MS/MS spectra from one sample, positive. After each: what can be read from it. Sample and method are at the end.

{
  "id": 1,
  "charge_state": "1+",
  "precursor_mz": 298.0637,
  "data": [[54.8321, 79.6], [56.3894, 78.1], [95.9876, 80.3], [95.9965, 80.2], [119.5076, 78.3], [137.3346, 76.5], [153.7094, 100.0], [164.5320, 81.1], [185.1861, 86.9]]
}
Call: Best ion formula, uncertain: C8H20KNO6P+. What was isolated is the M+2 isotope of that ion. Retention time: 10.2 min. Collision energy 50.

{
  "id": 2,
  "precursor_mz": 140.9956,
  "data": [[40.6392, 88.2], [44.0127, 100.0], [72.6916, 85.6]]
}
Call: Likely inorganic or metal-containing ion. This scan alone may not settle the call. Estimated probability 0.77. Retention time: 7.3 min. Collision energy 50.

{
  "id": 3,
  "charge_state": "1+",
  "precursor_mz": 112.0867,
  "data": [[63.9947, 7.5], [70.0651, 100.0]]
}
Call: The ion is C5H10N3+. This scan alone may not settle the call. Estimated probability 0.98. Retention time: 13.0 min. Collision energy 50.
Peak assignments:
- 70.0651 C4H8N+ (loss of CH2N2)

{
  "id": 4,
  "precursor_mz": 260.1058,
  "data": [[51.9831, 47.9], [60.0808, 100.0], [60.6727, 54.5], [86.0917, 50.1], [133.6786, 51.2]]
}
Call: Best ion formula, uncertain: C10H18N3O3S+. This scan alone may not settle the call. Some main peaks are unassigned, so the spectrum may be mixed. Retention time: 5.3 min. Collision energy 50.

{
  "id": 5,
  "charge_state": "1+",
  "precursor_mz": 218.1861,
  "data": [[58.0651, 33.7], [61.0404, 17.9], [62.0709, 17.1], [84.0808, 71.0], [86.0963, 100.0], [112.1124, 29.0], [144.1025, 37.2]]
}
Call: Likely formula C10H23N3O2 ([M+H]+, ion C10H24N3O2+). Estimated probability 0.85. Retention time: 13.7 min. Collision energy 50.
Peak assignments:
- 144.1025 C7H14NO2+ (loss of C3H10N2)
- 112.1124 C7H14N+
- 86.0963 C5H12N+
- 84.0808 C5H10N+
- 58.0651 C3H8N+
Candidates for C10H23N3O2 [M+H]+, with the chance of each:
- 10% Spermic acid 1, NCCCNCCCCNCCC(=O)O
- 8% 3-hydroxypropionyl spermidine, NCCCNCCCCNC(=O)CCO
- 82% not listed

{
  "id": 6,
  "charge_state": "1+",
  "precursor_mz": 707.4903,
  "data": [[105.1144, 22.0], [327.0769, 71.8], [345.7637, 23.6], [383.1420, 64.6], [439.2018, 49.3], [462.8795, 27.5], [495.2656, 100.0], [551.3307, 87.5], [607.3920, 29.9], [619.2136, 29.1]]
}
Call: Candidate ion formulas, none certain: C43H68N2O4P+, score 0.13. Retention time: 3.5 min. Collision energy 50.

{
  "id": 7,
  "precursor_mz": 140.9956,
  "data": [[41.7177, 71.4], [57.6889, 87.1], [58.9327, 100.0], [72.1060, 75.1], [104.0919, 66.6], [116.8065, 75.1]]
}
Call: Likely inorganic or metal-containing ion. This scan alone may not settle the call. Estimated probability 0.78. Retention time: 11.6 min. Collision energy 50.

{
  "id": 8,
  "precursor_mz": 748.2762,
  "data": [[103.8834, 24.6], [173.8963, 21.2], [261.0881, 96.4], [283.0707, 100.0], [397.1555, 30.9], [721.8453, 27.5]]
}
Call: Candidate ion formulas, none certain: C47H39N3NaO5+, score 0.22. Retention time: 9.8 min. Collision energy 50.

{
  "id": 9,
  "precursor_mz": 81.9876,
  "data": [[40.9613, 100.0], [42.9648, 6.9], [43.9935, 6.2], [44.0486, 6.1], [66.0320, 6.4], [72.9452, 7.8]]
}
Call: Likely inorganic or metal-containing ion. Estimated probability 0.65. Retention time: 7.7 min. Collision energy 50.

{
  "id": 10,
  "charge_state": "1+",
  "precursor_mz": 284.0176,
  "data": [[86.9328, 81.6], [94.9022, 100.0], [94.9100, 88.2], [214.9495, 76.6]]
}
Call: Likely inorganic or metal-containing ion. Estimated probability 0.65. Retention time: 6.9 min. Collision energy 50.

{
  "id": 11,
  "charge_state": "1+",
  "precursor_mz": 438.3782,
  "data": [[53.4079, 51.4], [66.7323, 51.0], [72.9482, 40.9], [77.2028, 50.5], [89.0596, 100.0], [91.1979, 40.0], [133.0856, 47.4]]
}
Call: Best ion formula, uncertain: C23H52NO6+. Some main peaks are unassigned, so the spectrum may be mixed. Retention time: 5.9 min. Collision energy 50.

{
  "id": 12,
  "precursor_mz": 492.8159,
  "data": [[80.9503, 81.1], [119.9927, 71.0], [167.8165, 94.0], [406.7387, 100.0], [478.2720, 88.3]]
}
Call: Likely inorganic or metal-containing ion. Estimated probability 0.65. Retention time: 10.6 min. Collision energy 50.

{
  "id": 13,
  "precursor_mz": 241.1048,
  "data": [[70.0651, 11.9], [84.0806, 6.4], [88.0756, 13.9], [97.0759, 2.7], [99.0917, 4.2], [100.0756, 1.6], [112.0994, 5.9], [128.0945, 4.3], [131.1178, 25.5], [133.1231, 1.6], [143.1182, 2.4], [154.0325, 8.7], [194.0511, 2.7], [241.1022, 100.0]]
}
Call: No confident match or formula. Retention time: 9.8 min. Collision energy 50.

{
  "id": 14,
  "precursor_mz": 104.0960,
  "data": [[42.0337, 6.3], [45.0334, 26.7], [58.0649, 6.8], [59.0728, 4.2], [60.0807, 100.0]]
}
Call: No annotation. The spectrum may be mixed. Retention time: 3.6 min. Collision energy 50.

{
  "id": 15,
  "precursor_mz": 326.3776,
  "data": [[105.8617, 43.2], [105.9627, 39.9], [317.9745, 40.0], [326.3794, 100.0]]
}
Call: Best ion formula, uncertain: C22H48N+. Some main peaks are unassigned, so the spectrum may be mixed. Retention time: 3.8 min. Collision energy 50.

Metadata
MS platform: Thermo Orbitrap Exploris 240
Run type: pooled QC
This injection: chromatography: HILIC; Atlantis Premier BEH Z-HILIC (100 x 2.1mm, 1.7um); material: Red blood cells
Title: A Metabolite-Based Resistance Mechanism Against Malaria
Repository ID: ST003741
